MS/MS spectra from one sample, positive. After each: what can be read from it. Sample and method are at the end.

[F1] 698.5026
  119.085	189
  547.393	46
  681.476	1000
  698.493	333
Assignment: Precursor loses NH3 to 681.476. Small ions: 119.085 C9H11+. tR 6.1 min.

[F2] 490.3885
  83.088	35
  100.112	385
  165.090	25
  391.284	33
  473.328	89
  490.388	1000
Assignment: Assigned ions: 391.284 C24H39O4+, 165.090 C10H13O2+, 100.112 C6H14N+. Likely formula C30H51NO4 ([M+H]+, ion C30H52NO4+). tR 5.5 min.

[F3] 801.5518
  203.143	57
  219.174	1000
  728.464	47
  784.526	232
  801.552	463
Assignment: Fragment formulas: 784.526 C48H70N3O6+, 219.174 C15H23O+, 203.143 C14H19O+. [M+NH4]+ of C48H69N3O6; best candidate, uncertain: Irganox 3114, CC(C)(C)c1cc(Cn2c(=O)n(Cc3cc(C(C)(C)C)c(O)c(C(C)(C)C)c3)c(=O)n(Cc3cc(C(C)(C)C)c(O)c(C(C)(C)C)c3)c2=O)cc(C(C)(C)C)c1O. tR 5.7 min.
Possible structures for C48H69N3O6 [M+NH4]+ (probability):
Irganox 3114, CC(C)(C)c1cc(Cn2c(=O)n(Cc3cc(C(C)(C)C)c(O)c(C(C)(C)C)c3)c(=O)n(Cc3cc(C(C)(C)C)c(O)c(C(C)(C)C)c3)c2=O)cc(C(C)(C)C)c1O 66%
not listed 34%

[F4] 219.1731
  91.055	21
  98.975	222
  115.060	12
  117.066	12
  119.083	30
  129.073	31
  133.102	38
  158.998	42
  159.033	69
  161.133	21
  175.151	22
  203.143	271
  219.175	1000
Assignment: The ion is C15H23O+. A better scan would help confirm this. tR 5.7 min.

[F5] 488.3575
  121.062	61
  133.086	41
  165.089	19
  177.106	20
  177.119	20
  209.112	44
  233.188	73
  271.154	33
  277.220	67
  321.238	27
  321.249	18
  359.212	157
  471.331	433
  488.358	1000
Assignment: Precursor loses NH3 to 471.331. Small ions: 133.086 C6H13O3+. tR 5.5 min.

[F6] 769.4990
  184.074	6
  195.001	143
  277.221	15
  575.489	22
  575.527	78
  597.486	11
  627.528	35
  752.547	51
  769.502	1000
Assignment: Ion formula probably C40H75NaO10P+. tR 5.4 min.

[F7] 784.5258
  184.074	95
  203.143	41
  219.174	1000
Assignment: Main product ions: 219.174 C15H23O+, 184.074 C12H10NO+. Ion formula probably C48H70N3O6+. Likely class: Benzene and substituted derivatives. tR 5.7 min.

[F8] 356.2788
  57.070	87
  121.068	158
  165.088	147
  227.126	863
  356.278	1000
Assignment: Ion formula probably C20H38NO4+. A better scan would help confirm this. tR 5.6 min.

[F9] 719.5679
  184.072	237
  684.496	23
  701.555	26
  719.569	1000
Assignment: Likely formula C39H79N2O7P ([M+H]+, ion C39H80N2O7P+). tR 5.6 min.

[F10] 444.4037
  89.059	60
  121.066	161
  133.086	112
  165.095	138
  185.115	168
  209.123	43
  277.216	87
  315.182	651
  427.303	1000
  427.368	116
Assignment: The ion is C26H54NO4+. A better scan would help confirm this. Some main peaks are unassigned, so the spectrum may be mixed. tR 5.6 min.

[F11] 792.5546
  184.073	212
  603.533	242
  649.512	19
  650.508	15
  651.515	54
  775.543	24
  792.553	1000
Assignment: Peaks explained: 603.533 C39H71O4+, 184.073 C5H15NO4P+. Ion formula probably C45H79NO8P+. tR 5.8 min.

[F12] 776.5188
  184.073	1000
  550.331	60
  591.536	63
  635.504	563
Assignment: Ion formula probably C44H75NO8P+. tR 6.1 min.

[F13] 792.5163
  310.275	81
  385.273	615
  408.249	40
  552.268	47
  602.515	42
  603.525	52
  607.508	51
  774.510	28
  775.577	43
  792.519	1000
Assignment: Tentatively the lipid PS O-38:7 (C44H74NO9P, [M+H]+). tR 5.4 min.

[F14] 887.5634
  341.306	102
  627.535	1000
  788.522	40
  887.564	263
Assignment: Tentatively the lipid PI 38:4 (C47H83O13P, [M+H]+). tR 5.8 min.

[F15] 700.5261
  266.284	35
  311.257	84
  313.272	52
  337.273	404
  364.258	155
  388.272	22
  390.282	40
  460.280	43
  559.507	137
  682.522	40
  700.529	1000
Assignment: Tentatively the lipid PE O-34:3 (C39H74NO7P, [M+H]+). tR 6.6 min.

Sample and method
Organism or sample type: Rattus norvegicus
Method: positive mode
Treatment: 10 minutes exercise
Strain: high capacity runner (HCR)
Material: isolated skeletal muscle mitochondria (gastrocnemius)
Title: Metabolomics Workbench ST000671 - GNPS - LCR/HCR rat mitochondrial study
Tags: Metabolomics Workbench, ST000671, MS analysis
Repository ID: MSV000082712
